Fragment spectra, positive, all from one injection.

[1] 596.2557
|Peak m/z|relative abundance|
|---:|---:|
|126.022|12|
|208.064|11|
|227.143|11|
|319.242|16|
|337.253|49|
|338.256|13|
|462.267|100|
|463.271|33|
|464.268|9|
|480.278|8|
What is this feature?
Tentatively 3-Sulfocholyltaurine, CC(CCC(=O)NCCS(=O)(=O)O)C1CCC2C3C(O)CC4CC(OS(=O)(=O)O)CCC4(C)C3CC(O)C12C or a related isomer (C26H45NO10S2, [M+H]+). (p = 0.53). Retention time: 3.8 min.
Peak formulas, by exact mass: 126.022 = C2H8NO3S+; 208.064 = C7H14NO4S+; 227.143 = C16H19O+; 319.242 = C24H31+; 337.253 = C24H33O+; 462.267 = C22H40NO9+; 464.268 = C22H42NO7S+; 480.278 = C22H42NO10+
Ranked candidates for C26H45NO10S2 [M+H]+: 3-Sulfocholyltaurine, CC(CCC(=O)NCCS(=O)(=O)O)C1CCC2C3C(O)CC4CC(OS(=O)(=O)O)CCC4(C)C3CC(O)C12C 0.40; CC(CCC(=O)NCCS(=O)(=O)O)C1CCC2C3C(OS(=O)(=O)O)CC4CC(O)CCC4(C)C3CC(O)C12C 0.13; CC(CCC(=O)NCCS(=O)(=O)O)C1CCC2C3C(OS(=O)(=O)O)C(O)C4CC(O)CCC4(C)C3CCC12C 0.06; not listed 0.41

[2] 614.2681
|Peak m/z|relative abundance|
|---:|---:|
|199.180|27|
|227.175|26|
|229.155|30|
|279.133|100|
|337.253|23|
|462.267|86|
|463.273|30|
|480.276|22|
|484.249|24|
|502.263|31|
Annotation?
Formula: undetermined. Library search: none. Retention time: 3.9 min.

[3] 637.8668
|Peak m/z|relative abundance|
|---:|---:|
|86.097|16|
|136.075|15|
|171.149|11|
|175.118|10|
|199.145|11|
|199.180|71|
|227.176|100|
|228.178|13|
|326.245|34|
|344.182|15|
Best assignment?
Small ions: 171.149 C9H19N2O+, 86.097 C5H12N+. Formula: undetermined. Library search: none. Retention time: 4.0 min.

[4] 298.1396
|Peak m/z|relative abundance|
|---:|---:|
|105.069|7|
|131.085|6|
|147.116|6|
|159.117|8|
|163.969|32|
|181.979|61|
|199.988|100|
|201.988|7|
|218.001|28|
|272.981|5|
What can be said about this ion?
Small ions: 159.117 C12H15+, 147.116 C11H15+, 131.085 C10H11+, 105.069 C8H9+. Formula: undetermined. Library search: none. Retention time: 4.0 min.

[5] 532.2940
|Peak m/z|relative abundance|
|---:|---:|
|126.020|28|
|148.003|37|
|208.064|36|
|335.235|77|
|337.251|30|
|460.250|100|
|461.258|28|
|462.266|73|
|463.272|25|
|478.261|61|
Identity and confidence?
Ion C26H46NO8S+, likely [M+H]+ of C26H45NO8S; structure open. (p = 0.85). Retention time: 4.1 min.
Peak formulas, by exact mass: 208.064 = C7H14NO4S+; 335.235 = C24H31O+; 337.251 = C24H33O+; 460.250 = C26H38NO4S+ loss of H8O4; 461.258 = C23H41O7S+ loss of C3H5NO; 478.261 = C26H40NO5S+ loss of 3 H2O
Ranked candidates for C26H45NO8S [M+H]+: CC(CCC(=O)NCCS(=O)(=O)O)C1CCC2(O)C3C(O)CC4CC(O)CC(O)C4(C)C3CCC12C 0.06; CC(CCC(=O)NCCS(=O)(=O)O)C1CCC2C3C(O)C(O)C4CC(O)CCC4(C)C3CC(O)C12C (in silico) 0.05; CC(CCC(=O)NCCS(=O)(=O)O)C1CCC2C3C(O)CC4C(O)C(O)CCC4(C)C3CC(O)C12C 0.03; not listed 0.86

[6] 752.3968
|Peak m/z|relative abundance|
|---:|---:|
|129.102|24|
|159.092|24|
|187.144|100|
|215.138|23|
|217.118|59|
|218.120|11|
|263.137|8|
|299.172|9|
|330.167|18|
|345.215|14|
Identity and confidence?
Formula: undetermined. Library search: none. Retention time: 4.1 min.

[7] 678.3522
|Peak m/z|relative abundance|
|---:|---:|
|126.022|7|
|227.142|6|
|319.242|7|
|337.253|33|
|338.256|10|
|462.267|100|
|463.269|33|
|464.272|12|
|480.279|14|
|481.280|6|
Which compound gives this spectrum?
Ion C32H56NO12S+, likely [M+H]+ of C32H55NO12S; structure open. Retention time: 4.2 min.

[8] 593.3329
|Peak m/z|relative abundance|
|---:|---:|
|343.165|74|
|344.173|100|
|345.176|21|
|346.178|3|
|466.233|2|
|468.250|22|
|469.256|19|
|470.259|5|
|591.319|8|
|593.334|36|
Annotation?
Ion C33H45N4O6+, likely [M+H]+ of C33H44N4O6; structure open. (p = 0.88). Retention time: 4.2 min.
Peak formulas, by exact mass: 343.165 = C19H23N2O4+; 344.173 = C19H24N2O4+•; 468.250 = C26H34N3O5+; 593.334 = C33H45N4O6+ precursor
Ranked candidates for C33H44N4O6 [M+H]+: CCC1=C(C)C(=O)NC1CC1=NC(=Cc2[nH]c(CC3NC(=O)C(CC)C3C)c(C)c2CCC(=O)O)C(CCC(=O)O)=C1C (in silico) 0.12; CCC=C(C)C(Cc1[nH]c(C=C2N=C(CC3NC(=O)C(C)=C3CC)C(C)=C2CCC(=O)O)c(CCC(=O)O)c1C)NC=O 0.04; not listed 0.84

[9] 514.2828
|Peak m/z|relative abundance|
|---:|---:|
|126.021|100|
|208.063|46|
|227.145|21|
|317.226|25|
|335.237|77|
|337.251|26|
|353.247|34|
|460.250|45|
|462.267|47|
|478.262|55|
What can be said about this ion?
Tentatively 7-oxo-taurodeoxycholate, CC(CCC(=O)NCCS(=O)(=O)O)C1CCC2C3C(=O)CC4CC(O)CCC4(C)C3CC(O)C12C (C26H43NO7S, [M+H]+). (p = 0.50). Retention time: 4.3 min.
Peak formulas, by exact mass: 126.021 = C2H8NO3S+; 208.063 = C7H14NO4S+; 317.226 = C24H29+; 335.237 = C24H31O+; 337.251 = C24H33O+; 353.247 = C24H33O2+; 460.250 = C26H38NO4S+ loss of 3 H2O; 478.262 = C26H40NO5S+ loss of 2 H2O
Ranked candidates for C26H43NO7S [M+H]+: 7-oxo-taurodeoxycholate, CC(CCC(=O)NCCS(=O)(=O)O)C1CCC2C3C(=O)CC4CC(O)CCC4(C)C3CC(O)C12C 0.50; not listed 0.50

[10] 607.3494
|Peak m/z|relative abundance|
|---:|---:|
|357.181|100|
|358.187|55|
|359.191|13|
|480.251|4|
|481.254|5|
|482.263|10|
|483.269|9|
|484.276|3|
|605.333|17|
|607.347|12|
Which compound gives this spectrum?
Best ion formula, uncertain: C34H47N4O6+. (p = 0.69). Retention time: 4.5 min.
Peak formulas, by exact mass: 357.181 = C20H25N2O4+; 358.187 = C20H26N2O4+•; 482.263 = C27H36N3O5+; 607.347 = C34H47N4O6+ precursor
Ranked candidates for C34H46N4O6 [M+H]+: CCC1=C(C)C(Cc2[nH]c(C=C3N=C(CC4NC(=O)C(C)C4CC)C(C)=C3CCC(=O)O)c(CCC(=O)OC)c2C)NC1=O (in silico) 0.14; CCC1=C(C)C(Cc2[nH]c(C=C3N=C(CC4NC(=O)C(C)C4CC)C(C)=C3CCC(=O)OC)c(CCC(=O)O)c2C)NC1=O (in silico) 0.03; not listed 0.83

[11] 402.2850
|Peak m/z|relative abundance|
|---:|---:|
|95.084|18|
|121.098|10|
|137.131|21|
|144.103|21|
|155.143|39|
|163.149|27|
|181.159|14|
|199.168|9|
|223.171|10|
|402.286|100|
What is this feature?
The ion is C21H40NO6+. A better scan would help confirm this. Retention time: 4.6 min.

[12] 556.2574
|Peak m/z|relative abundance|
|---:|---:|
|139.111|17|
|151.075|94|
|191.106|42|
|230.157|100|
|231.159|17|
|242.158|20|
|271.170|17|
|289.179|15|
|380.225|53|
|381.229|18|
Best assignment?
Ion C27H42NO9S+, likely [M+H]+ of C27H41NO9S; structure open. (p = 0.89). Retention time: 4.7 min.
Peak formulas, by exact mass: 139.111 = C9H15O+; 151.075 = C9H11O2+; 191.106 = C12H15O2+; 230.157 = C12H24NOS+; 242.158 = C13H24NOS+; 271.170 = C18H23O2+; 289.179 = C18H25O3+; 380.225 = C21H34NO3S+
Ranked candidates for C27H41NO9S [M+H]+: CSCCNC(=O)C(C)CCCC1(C)CCc2cc(OC3OC(C(=O)O)C(O)C(O)C3O)c(C)c(C)c2O1 (in silico) 0.17; not listed 0.83

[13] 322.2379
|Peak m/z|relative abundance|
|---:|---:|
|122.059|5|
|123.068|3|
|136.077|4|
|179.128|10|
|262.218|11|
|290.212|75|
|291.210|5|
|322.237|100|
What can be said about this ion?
Tentatively methyl 12-(5-hydroxy-6-methyl-2-pyridinyl)dodecanoate, COC(=O)CCCCCCCCCCCc1ccc(O)c(C)n1 or a related isomer (C19H31NO3, [M+H]+). (p = 0.51). Retention time: 4.8 min.
Peak formulas, by exact mass: 122.059 = C7H8NO+; 290.212 = C18H28NO2+ loss of CH4O; 322.237 = C19H32NO3+ precursor
Ranked candidates for C19H31NO3 [M+H]+: methyl 12-(5-hydroxy-6-methyl-2-pyridinyl)dodecanoate, COC(=O)CCCCCCCCCCCc1ccc(O)c(C)n1 0.27; not listed 0.73

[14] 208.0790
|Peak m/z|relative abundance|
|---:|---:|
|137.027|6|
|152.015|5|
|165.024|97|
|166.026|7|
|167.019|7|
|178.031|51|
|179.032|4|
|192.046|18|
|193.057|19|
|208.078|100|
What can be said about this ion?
Best ion formula, uncertain: C11H14NOS+. The call may need more than this one scan. (p = 0.76). Retention time: 5.1 min.
Peak formulas, by exact mass: 165.024 = C8H7NOS+•; 178.031 = C9H8NOS+ loss of C2H6; 208.078 = C11H14NOS+ precursor

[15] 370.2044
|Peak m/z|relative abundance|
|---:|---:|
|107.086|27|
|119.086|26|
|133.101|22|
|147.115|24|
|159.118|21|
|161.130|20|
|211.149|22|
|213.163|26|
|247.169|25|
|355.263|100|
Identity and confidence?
Small ions: 133.101 C10H13+, 119.086 C9H11+, 107.086 C8H11+. Formula: undetermined. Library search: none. Retention time: 5.2 min.

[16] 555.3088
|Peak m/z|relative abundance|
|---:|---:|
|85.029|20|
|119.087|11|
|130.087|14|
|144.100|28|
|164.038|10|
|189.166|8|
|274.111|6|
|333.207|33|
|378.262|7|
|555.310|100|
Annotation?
Small ions: 85.029 C4H5O2+. Formula: undetermined. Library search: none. Retention time: 5.3 min.

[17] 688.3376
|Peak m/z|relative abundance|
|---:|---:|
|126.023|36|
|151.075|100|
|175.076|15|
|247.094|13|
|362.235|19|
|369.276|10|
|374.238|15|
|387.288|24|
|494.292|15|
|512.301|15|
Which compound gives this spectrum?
Best ion formula, uncertain: C33H54NO12S+. (p = 0.67). Retention time: 5.3 min.
Peak formulas, by exact mass: 126.023 = C2H8NO3S+; 151.075 = C9H11O2+; 175.076 = C11H11O2+; 362.235 = C18H36NO4S+; 387.288 = C25H39O3+; 494.292 = C27H44NO5S+
Ranked candidates for C33H53NO12S [M+H]+: Cc1c(OC2OC(C(=O)O)C(O)C(O)C2O)cc2c(c1C)OC(C)(CCCC(C)CCCC(C)CCC(=O)NCCS(=O)(=O)O)CC2 (in silico) 0.11; not listed 0.89

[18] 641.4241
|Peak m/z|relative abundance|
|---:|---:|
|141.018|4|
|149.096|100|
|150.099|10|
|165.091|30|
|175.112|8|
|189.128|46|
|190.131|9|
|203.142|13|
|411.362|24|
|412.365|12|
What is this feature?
Ion C35H61O10+, likely [M+H]+ of C35H60O10; structure open. (p = 0.78). Retention time: 5.4 min.
Peak formulas, by exact mass: 149.096 = C10H13O+; 165.091 = C10H13O2+; 175.112 = C12H15O+; 189.128 = C13H17O+; 203.142 = C14H19O+; 411.362 = C29H47O+

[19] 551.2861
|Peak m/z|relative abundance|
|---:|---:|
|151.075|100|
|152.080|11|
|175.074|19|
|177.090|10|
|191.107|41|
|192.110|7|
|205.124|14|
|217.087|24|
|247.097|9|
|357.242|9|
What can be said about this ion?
Best ion formula, uncertain: C29H43O10+. This ion alone may not settle the call. (p = 0.80). Retention time: 5.6 min.
Peak formulas, by exact mass: 151.075 = C9H11O2+; 175.074 = C11H11O2+; 177.090 = C11H13O2+; 191.107 = C12H15O2+; 217.087 = C13H13O3+; 247.097 = C14H15O4+; 357.242 = C23H33O3+

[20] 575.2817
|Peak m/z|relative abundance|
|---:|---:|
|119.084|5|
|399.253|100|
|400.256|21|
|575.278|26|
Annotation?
Best ion formula, uncertain: C29H44NaO10+. (p = 0.74). Retention time: 5.8 min.
Peak formulas, by exact mass: 399.253 = C25H35O4+; 575.278 = C29H44NaO10+ precursor

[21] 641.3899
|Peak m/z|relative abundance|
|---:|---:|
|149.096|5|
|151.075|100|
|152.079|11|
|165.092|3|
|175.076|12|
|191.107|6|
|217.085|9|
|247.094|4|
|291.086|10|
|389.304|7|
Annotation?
Ion C34H57O11+, likely [M+H]+ of C34H56O11; structure open. (p = 0.82). Retention time: 5.9 min.
Peak formulas, by exact mass: 149.096 = C10H13O+; 151.075 = C9H11O2+; 191.107 = C12H15O2+; 217.085 = C13H13O3+; 291.086 = C15H15O6+; 389.304 = C25H41O3+

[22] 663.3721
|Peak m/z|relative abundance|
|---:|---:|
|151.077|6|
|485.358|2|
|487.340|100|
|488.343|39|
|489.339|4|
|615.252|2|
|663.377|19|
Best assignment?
Best ion formula, uncertain: C34H56NaO11+. A better scan would help confirm this. (p = 0.86). Retention time: 5.9 min.
Peak formulas, by exact mass: 487.340 = C28H48NaO5+; 663.377 = C34H56NaO11+ precursor

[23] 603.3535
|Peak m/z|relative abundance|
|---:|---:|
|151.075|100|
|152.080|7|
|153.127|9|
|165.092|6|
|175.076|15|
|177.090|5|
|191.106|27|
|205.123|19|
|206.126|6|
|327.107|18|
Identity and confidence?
Best ion formula, uncertain: C34H51O9+. (p = 0.87). Retention time: 5.9 min.
Peak formulas, by exact mass: 151.075 = C9H11O2+; 153.127 = C10H17O+; 165.092 = C10H13O2+; 177.090 = C11H13O2+; 191.106 = C12H15O2+; 205.123 = C13H17O2+; 327.107 = C15H19O8+

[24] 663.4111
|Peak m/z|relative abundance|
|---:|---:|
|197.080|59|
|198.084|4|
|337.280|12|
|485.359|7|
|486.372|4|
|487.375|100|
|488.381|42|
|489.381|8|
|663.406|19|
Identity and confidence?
Ion C35H60NaO10+, likely [M+Na]+ of C35H60O10; structure open. (p = 0.79). Retention time: 6.1 min.
Peak formulas, by exact mass: 197.080 = C10H13O4+; 485.359 = C29H50NaO4+; 487.375 = C29H52NaO4+; 663.406 = C35H60NaO10+ precursor

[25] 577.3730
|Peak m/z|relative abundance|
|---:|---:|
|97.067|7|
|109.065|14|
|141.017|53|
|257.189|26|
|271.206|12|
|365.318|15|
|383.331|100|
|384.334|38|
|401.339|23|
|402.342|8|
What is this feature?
Ion C33H53O8+, likely [M+H]+ of C33H52O8; structure open. (p = 0.85). Retention time: 6.4 min.
Peak formulas, by exact mass: 109.065 = C7H9O+; 141.017 = C6H5O4+; 257.189 = C18H25O+; 271.206 = C19H27O+; 365.318 = C27H41+; 383.331 = C27H43O+; 401.339 = C27H45O2+

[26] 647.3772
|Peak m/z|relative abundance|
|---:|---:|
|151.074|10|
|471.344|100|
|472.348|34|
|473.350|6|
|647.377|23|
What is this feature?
Ion C34H56NaO10+, likely [M+Na]+ of C34H56O10; structure open. (p = 0.87). Retention time: 6.4 min.
Peak formulas, by exact mass: 471.344 = C28H48NaO4+; 647.377 = C34H56NaO10+ precursor

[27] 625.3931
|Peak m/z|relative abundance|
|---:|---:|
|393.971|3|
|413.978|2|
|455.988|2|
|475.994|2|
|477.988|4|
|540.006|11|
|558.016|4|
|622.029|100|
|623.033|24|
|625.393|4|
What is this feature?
Best ion formula, uncertain: C34H57O10+. The call may need more than this one scan. Much of the strong signal is not assigned to this ion. Retention time: 6.7 min.

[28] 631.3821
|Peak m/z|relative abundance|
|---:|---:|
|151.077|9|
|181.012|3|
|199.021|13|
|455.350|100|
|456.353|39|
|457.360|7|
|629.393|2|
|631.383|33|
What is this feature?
Ion C34H56NaO9+, likely [M+Na]+ of C34H56O9; structure open. (p = 0.85). Retention time: 7.2 min.
Peak formulas, by exact mass: 199.021 = C6H8NaO6+; 455.350 = C28H48NaO3+; 631.383 = C34H56NaO9+ precursor

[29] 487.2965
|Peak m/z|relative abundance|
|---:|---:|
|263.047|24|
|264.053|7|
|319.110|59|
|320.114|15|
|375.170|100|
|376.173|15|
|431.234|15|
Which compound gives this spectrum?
Tentatively CC(C)(C)c1cc2c(c(C(C)(C)C)c1)OP(=O)(O)Oc1c(cc(C(C)(C)C)cc1C(C)(C)C)C2 (C29H43O4P, [M+H]+). (p = 0.53). Retention time: 7.7 min.
Peak formulas, by exact mass: 263.047 = C13H12O4P+; 319.110 = C17H20O4P+; 375.170 = C21H28O4P+; 431.234 = C25H36O4P+ loss of C4H8
Ranked candidates for C29H43O4P [M+H]+: CC(C)(C)c1cc2c(c(C(C)(C)C)c1)OP(=O)(O)Oc1c(cc(C(C)(C)C)cc1C(C)(C)C)C2 0.53; CC(C)(C)c1ccc2c(C(C)(C)C)c1Cc1c(C(C)(C)C)ccc(c1C(C)(C)C)OP(=O)(O)O2 0.04; COP1(=O)Oc2c(cc(C(C)(C)C)cc2C(C)(C)C)-c2cc(C(C)(C)C)cc(C(C)(C)C)c2O1 0.04; CC(C)(C)c1cc2c(c(C(C)(C)C)c1)Cc1c(cc(C(C)(C)C)cc1C(C)(C)C)OP(=O)(O)O2 0.04; not listed 0.35

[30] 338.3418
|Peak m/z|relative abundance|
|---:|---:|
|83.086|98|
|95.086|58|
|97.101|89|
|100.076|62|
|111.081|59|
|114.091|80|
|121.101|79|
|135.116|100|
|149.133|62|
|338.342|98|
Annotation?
Ion C22H44NO+, likely [M+H]+ of C22H43NO; structure open. (p = 0.97). Retention time: 9.2 min.
Peak formulas, by exact mass: 83.086 = C6H11+; 95.086 = C7H11+; 97.101 = C7H13+; 100.076 = C5H10NO+; 111.081 = C7H11O+; 114.091 = C6H12NO+; 121.101 = C9H13+; 135.116 = C10H15+; 149.133 = C11H17+; 338.342 = C22H44NO+ precursor

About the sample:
Species: Mus musculus
Acquired on: impact
Method: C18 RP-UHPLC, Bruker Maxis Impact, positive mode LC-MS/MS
